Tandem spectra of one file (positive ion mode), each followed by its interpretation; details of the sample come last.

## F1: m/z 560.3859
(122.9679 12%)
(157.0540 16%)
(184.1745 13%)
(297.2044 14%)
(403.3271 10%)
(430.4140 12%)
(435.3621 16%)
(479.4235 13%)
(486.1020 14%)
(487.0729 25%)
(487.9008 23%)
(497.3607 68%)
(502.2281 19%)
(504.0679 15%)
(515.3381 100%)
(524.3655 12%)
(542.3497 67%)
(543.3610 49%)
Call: Mass differences fit NH3 to 543.3610, 2 H2O to 524.3655. Tentative formulas, best first: C35H50N3O3+ 0.14. tR 13.6 min.

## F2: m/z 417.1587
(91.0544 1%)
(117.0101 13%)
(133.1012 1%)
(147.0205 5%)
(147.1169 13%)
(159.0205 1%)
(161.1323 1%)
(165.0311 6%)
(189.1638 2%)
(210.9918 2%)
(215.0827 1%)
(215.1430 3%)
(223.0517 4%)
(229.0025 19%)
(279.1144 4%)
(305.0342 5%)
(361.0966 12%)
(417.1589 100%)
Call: [M+H]+ of C19H30O6P2; a weak lead is CC(C)(C)c1ccc(OP2OCC3(COP(O)OC3)CO2)c(C(C)(C)C)c1 or something close to it. tR 14.1 min.
Fragment ions: 91.0544: C7H7+ | 133.1012: C10H13+ | 147.0205: C5H8O3P+ | 147.1169: C11H15+ | 159.0205: C6H8O3P+ | 161.1323: C12H17+ | 189.1638: C14H21+ | 210.9918: C5H9O5P2+ | 215.0827: C10H16O3P+ | 215.1430: C15H19O+ | 223.0517: C11H12O3P+ | 229.0025: C5H11O6P2+ | 279.1144: C15H20O3P+ | 305.0342: C11H15O6P2+ | 361.0966: C15H23O6P2+ | 417.1589: C19H31O6P2+ precursor
Candidates for C19H30O6P2 [M+H]+, with the chance of each: CC(C)(C)c1ccc(OP2OCC3(COP(O)OC3)CO2)c(C(C)(C)C)c1 (0.35) | none of these (0.65)

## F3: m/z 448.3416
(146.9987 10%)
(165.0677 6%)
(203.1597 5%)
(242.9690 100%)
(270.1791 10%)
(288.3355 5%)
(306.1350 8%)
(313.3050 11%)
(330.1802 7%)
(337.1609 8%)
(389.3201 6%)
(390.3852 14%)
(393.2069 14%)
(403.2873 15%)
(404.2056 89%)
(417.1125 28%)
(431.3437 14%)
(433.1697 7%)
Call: Best ion formula, uncertain: C27H46NO4+. This scan alone may not settle the call. Much of the strong signal is not assigned to this ion. tR 15.3 min.

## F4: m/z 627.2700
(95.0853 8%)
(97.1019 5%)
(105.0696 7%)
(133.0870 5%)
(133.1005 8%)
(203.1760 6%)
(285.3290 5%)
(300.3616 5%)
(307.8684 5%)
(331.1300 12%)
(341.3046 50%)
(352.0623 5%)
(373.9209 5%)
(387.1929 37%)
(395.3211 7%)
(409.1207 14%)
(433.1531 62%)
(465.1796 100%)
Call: Fragments with one fitting formula: 133.1005 C10H13+, 105.0696 C8H9+, 97.1019 C7H13+, 95.0853 C7H11+. tR 16.6 min.

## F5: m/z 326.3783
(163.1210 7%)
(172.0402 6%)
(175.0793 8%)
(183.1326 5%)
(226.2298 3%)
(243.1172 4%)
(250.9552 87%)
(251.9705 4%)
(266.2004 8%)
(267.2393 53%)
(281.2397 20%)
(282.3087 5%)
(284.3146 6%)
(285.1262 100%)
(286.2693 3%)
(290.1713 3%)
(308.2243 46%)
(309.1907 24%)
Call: Best ion formula, uncertain: C22H48N+. Much of the strong signal is not assigned to this ion. tR 19.0 min.

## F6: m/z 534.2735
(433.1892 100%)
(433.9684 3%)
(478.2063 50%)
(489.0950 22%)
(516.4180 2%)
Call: Best ion formula, uncertain: C29H36F4N3O2+. tR 19.2 min.
Fragment ions: 433.1892: C24H25F4N2O+
Candidates for C29H35F4N3O2 [M+H]+, with the chance of each: CC(C)(C)NC(=O)Cn1c(-c2cc(F)cc(C(F)(F)F)c2)cc2cc(C(C)(C)C(=O)NC(C)(C)C)ccc21 (0.30) | none of these (0.70)

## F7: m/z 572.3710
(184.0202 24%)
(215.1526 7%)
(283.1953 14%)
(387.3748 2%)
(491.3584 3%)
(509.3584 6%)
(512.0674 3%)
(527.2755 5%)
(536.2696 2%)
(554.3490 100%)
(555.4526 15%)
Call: Composition C30H55NO7P+; not identified further. This scan alone may not settle the call. Much of the strong signal is not assigned to this ion. tR 19.2 min.

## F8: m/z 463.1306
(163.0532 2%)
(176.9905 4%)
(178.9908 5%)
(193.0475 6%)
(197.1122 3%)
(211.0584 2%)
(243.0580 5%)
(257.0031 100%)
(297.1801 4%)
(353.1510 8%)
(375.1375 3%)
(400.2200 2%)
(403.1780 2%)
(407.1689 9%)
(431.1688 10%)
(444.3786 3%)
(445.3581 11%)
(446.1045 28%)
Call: Mass differences fit NH3 to 446.1045. Tentative formulas, best first: C17H27N4O7S2+ 0.32. tR 19.9 min.

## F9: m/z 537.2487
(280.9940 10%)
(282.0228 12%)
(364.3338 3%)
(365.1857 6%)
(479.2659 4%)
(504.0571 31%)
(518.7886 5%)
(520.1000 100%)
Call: Reads as siloxane background ion. This scan alone may not settle the call. tR 20.1 min.

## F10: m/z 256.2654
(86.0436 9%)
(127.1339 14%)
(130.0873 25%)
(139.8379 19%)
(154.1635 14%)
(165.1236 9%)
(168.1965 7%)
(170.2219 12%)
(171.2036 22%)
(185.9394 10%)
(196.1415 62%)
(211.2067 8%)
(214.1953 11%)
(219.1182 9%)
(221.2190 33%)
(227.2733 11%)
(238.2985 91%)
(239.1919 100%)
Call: Unassigned. tR 22.2 min.

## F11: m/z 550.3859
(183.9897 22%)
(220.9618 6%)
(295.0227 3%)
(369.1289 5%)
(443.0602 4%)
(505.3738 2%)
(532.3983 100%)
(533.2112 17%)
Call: Composition C28H57NO7P+; not identified further. This scan alone may not settle the call. Much of the strong signal is not assigned to this ion. tR 23.3 min.

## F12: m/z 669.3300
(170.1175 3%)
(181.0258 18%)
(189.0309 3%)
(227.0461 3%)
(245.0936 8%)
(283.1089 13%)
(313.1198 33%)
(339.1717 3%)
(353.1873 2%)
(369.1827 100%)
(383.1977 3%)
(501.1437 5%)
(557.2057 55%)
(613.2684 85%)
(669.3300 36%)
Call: Mass differences fit C4H8 to 613.2684. Tentative formulas, best first: C41H46N2NaO5+ 0.18. tR 24.0 min.

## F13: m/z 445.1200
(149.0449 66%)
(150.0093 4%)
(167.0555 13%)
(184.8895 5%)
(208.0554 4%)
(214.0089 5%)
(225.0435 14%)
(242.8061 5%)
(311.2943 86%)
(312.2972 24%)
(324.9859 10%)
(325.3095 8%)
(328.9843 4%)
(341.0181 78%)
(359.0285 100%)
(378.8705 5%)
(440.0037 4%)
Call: Reads as siloxane background ion. tR 26.4 min.

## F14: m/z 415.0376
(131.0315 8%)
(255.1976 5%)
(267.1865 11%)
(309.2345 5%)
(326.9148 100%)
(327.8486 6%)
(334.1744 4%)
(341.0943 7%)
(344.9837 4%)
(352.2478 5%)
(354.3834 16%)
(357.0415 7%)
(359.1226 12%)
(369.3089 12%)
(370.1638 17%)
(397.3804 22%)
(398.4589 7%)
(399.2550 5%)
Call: Reads as inorganic or metal-containing ion. This scan alone may not settle the call. tR 26.5 min.

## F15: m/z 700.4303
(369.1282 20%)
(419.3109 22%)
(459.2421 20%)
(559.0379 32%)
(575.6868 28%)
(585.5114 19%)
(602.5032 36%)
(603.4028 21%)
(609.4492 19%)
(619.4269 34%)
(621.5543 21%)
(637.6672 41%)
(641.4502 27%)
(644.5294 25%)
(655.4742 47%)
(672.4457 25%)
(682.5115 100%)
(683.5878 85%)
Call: Best ion formula, uncertain: C42H58N3O6+. This ion alone may not settle the call. Much of the strong signal is not assigned to this ion. tR 28.0 min.

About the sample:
Organism: Mus musculus
Mass spectrometer: LTQ Orbitrap Velos
Preparation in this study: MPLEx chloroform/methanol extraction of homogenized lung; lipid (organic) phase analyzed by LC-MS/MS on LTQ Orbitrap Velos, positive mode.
Sample: method: lipidomics LC-MS/MS positive mode, LTQ Orbitrap Velos; material: lung; time: 7 days
Data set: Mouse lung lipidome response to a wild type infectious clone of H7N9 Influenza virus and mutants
